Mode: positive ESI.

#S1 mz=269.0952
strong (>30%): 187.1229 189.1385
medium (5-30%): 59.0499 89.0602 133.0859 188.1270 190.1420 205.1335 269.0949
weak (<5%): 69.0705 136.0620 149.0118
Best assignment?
Ion C12H17N2O3S+, likely [M+H]+ of C12H16N2O3S; structure open. Confidence 0.84. Eluted at 553 s.
Peaks: 269.0949: precursor; 205.1335: C12H17N2O+; 189.1385: C12H17N2+; 187.1229: C12H15N2+; 59.0499: C3H7O+

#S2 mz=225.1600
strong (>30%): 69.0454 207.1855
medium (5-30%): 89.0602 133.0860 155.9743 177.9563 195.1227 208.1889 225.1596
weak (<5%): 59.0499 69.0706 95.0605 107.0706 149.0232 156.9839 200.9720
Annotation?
By mass alone: 89.0602 C4H9O2+, 69.0454 C3H5N2+. Often a marker: 89.0602 (polyethylene glycol unit); isomers are possible. No confident formula. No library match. Eluted at 556 s.

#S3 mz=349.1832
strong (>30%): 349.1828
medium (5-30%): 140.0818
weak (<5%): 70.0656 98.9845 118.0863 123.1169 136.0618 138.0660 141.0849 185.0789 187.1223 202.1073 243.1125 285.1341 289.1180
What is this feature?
By mass alone: 136.0618 C5H6N5+, 123.1169 C9H15+, 118.0863 C5H12NO2+, 70.0656 C4H8N+. Often a marker: 136.0618 (protonated adenine); isomers are possible. No confident formula. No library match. Eluted at 557 s.

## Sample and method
Sample origin: Theonella swinhoei
MS platform: Q Exactive
Preparation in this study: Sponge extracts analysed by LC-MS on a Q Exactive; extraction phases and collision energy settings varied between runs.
Title: Theonella swinhoei (white chemotype)
MassIVE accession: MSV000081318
